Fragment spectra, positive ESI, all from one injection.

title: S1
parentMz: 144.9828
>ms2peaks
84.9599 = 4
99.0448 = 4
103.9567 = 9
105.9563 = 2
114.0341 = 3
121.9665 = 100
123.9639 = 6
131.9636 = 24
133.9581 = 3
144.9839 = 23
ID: Likely inorganic or metal-containing ion. Estimated probability 0.80. RT 7.4 min.

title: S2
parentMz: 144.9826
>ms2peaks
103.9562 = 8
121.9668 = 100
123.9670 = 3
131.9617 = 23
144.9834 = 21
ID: Likely inorganic or metal-containing ion. Estimated probability 0.80. RT 7.4 min.

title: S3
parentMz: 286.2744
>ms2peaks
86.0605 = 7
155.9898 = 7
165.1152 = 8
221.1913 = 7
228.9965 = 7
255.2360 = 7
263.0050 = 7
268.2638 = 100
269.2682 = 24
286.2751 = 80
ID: C17H36NO2+; most likely C17H35NO2 as [M+H]+. No structure assigned. Estimated probability 0.79. RT 7.4 min.
Possible structures for C17H35NO2 [M+H]+ (probability): 3-dehydro-15-methylhexadecasphinganine, CC(C)CCCCCCCCCCCC(=O)C(N)CO: 0.15; other: 0.85
Annotated peaks: 86.0605 = C4H8NO+; 268.2638 = C17H34NO+ (H2O lost); 286.2751 = precursor

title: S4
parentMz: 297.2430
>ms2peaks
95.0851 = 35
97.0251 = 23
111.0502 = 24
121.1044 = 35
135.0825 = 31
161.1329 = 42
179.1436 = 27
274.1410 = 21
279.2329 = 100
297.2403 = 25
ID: Ion formula C18H33O3+; adduct and structure open. Much of the strong signal is not assigned to this ion. RT 7.5 min.

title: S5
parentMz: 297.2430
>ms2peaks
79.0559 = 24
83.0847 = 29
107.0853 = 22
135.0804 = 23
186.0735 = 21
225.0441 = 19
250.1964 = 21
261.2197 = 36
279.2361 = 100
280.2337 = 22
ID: Tentative composition C18H33O3+. Much of the strong signal is not assigned to this ion. RT 7.6 min.

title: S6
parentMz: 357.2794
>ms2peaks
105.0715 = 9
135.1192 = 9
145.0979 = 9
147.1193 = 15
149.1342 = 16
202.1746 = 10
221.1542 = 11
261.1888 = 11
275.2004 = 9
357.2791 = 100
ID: Ion formula C24H37O2+; adduct and structure open. RT 7.6 min.

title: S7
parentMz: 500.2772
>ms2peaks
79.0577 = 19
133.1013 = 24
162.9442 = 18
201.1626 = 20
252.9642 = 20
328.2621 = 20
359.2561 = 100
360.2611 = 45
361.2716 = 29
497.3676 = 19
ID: Tentative composition C25H43NO7P+. RT 7.6 min.

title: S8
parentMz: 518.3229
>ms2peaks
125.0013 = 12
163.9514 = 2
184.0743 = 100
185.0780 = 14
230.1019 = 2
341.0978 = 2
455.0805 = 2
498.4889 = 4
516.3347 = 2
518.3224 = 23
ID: Likely the lipid LPC 18:3 (C26H48NO7P, [M+H]+). Estimated probability 0.81. RT 7.7 min.
Annotated peaks: 125.0013 = C2H6O4P+; 184.0743 = C5H15NO4P+; 518.3224 = precursor

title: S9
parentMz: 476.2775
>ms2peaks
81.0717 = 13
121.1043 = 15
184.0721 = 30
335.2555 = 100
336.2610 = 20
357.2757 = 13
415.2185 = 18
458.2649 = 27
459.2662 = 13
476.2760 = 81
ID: Ranked ion formulas (unconfirmed): C22H42N3O6S+ (score 0.11, explains 51%). RT 7.7 min.

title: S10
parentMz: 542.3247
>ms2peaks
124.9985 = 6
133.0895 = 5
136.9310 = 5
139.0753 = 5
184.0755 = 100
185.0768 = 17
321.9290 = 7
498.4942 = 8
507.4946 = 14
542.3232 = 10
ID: Ion formula C28H49NO7P+; adduct and structure open. RT 7.7 min.

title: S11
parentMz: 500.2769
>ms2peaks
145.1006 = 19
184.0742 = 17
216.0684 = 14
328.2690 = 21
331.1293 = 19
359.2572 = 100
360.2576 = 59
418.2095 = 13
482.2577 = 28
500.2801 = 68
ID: Tentative composition C25H43NO7P+. RT 7.8 min.

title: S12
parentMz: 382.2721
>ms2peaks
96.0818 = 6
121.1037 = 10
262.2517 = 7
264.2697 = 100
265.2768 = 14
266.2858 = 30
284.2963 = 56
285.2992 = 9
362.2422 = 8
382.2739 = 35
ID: Tentative composition C18H41NO5P+. A better scan would help confirm this. Much of the strong signal is not assigned to this ion. RT 7.8 min.

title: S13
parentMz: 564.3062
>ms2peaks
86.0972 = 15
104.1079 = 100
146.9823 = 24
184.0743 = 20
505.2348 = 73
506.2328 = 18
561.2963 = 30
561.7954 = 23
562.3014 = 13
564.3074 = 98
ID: A weak lead: LPC 20:5, C28H48NO7P, [M+Na]+. Estimated probability 0.67. RT 7.8 min.
Annotated peaks: 86.0972 = C5H12N+; 104.1079 = C5H14NO+; 146.9823 = C2H5NaO4P+; 505.2348 = C25H39NaO7P+ (C3H9N lost); 506.2328 = C24H38NNaO7P+ (C4H10 lost)

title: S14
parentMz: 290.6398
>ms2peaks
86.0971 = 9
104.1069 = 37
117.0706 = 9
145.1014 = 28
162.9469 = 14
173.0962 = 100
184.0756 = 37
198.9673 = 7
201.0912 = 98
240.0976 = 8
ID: Low-mass fragments fit 86.0971 C5H12N+. RT 7.8 min.

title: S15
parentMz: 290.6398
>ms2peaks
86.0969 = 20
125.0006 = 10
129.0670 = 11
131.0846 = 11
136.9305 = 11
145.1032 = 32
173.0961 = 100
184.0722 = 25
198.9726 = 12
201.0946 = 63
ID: Low-mass fragments fit 86.0969 C5H12N+. RT 7.8 min.

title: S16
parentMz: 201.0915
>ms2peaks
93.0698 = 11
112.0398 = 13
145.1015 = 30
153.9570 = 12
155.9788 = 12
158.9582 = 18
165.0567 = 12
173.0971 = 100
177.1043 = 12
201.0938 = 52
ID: Mass differences fit CO to 173.0971. Ranked ion formulas (unconfirmed): C13H13O2+ (score 0.76, explains 38%). Assuming C13H13O2+: peaks explained: 173.0971 C12H13O+, 145.1015 C11H13+, 93.0698 C7H9+. RT 7.8 min.

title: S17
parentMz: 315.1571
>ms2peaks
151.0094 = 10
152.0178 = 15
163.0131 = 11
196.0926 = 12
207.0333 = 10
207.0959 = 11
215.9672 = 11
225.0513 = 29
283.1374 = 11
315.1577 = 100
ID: Tentative composition C17H24NaO4+. This ion alone may not settle the call. Much of the strong signal is not assigned to this ion. RT 7.8 min.

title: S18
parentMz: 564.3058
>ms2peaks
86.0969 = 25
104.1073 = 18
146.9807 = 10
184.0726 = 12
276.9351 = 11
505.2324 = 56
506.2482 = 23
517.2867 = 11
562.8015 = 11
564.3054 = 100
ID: Low-mass fragments fit 104.1073 C5H14NO+, 86.0969 C5H12N+. RT 7.8 min.

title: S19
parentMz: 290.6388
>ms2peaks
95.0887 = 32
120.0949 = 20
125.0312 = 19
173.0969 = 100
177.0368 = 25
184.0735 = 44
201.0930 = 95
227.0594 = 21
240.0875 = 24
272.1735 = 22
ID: Not annotated. RT 7.8 min.

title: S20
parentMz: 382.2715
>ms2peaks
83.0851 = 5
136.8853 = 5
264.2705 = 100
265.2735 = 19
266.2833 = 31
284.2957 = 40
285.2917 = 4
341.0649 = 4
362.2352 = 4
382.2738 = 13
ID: Tentative composition C18H41NO5P+. RT 7.8 min.

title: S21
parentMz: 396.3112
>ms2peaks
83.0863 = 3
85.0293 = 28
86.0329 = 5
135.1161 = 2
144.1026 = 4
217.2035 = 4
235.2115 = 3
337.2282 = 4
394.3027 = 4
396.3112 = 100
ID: Tentative composition C23H42NO4+. Likely class: Fatty Acyls. Estimated probability 0.90. RT 7.8 min.
Annotated peaks: 83.0863 = C6H11+; 85.0293 = C4H5O2+; 144.1026 = C7H14NO2+; 396.3112 = precursor

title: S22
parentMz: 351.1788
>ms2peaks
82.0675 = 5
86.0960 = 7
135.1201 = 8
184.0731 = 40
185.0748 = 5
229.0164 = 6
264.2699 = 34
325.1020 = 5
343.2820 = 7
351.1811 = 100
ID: Low-mass fragments fit 86.0960 C5H12N+. RT 7.9 min.

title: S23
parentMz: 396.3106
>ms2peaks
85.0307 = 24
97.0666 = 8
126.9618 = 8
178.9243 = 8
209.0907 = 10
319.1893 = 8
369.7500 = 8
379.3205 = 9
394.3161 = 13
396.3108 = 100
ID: Tentative composition C23H42NO4+. A better scan would help confirm this. RT 7.9 min.

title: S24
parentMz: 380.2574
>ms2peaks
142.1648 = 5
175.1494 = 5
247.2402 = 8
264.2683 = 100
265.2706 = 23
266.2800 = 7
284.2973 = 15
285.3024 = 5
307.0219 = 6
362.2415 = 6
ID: Tentative composition C18H39NO5P+. RT 7.9 min.

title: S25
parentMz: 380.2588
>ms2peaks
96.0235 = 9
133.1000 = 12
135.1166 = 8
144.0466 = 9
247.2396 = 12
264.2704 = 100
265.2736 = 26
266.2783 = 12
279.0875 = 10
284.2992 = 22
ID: No confident match or formula. RT 7.9 min.

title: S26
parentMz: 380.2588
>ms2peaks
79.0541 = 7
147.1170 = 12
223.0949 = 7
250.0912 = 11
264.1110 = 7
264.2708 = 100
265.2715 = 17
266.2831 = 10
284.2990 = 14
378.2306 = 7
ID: Low-mass fragments fit 147.1170 C11H15+, 79.0541 C6H7+. RT 7.9 min.

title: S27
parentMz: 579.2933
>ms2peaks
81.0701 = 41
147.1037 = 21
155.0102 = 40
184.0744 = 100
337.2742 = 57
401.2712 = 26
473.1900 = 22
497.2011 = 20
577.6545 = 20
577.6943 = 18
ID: Low-mass fragments fit 81.0701 C6H9+. RT 8.0 min.

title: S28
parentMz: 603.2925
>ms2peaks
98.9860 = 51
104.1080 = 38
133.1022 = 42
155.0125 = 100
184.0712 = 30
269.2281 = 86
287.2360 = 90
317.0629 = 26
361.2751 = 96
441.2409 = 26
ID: Mass differences fit C6H10O5 to 441.2409. Low-mass fragments fit 133.1022 C10H13+, 104.1080 C5H14NO+. RT 8.0 min.

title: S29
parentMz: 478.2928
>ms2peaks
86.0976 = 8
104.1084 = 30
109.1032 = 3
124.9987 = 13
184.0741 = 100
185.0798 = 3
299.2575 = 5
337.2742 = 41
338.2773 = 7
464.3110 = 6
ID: Ion formula C23H45NO7P+; adduct and structure open. A better scan would help confirm this. Estimated probability 0.96. RT 8.0 min.
Annotated peaks: 86.0976 = C5H12N+; 104.1084 = C5H14NO+; 184.0741 = C5H15NO4P+; 337.2742 = C21H37O3+

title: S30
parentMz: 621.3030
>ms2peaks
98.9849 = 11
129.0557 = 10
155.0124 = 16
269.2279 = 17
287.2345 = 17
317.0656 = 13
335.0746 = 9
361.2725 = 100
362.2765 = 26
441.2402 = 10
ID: Ion formula C29H50O12P+; adduct and structure open. A better scan would help confirm this. RT 8.0 min.

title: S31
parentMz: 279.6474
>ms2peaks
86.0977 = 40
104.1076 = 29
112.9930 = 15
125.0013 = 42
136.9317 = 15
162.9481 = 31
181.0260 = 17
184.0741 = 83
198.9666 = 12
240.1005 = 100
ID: Unknown. RT 8.0 min.

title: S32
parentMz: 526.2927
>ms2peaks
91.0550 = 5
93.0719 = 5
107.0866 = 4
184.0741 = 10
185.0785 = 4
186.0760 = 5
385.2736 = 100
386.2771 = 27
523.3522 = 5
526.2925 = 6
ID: Ion formula C27H45NO7P+; adduct and structure open. RT 8.0 min.

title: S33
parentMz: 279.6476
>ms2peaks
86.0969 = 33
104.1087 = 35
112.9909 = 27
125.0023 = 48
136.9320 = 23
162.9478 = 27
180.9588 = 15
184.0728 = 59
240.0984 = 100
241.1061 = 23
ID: Unknown. RT 8.0 min.

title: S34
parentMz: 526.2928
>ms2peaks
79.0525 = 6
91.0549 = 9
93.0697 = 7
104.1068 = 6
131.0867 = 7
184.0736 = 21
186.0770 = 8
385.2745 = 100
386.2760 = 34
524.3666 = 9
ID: Ion formula C27H45NO7P+; adduct and structure open. RT 8.0 min.

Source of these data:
Species: Mus musculus
Acquired on: maXis 4G
Preparation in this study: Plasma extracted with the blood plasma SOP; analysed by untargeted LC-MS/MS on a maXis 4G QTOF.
Group: specific-pathogen-free mouse
Study: Nobel twin study blood plasma
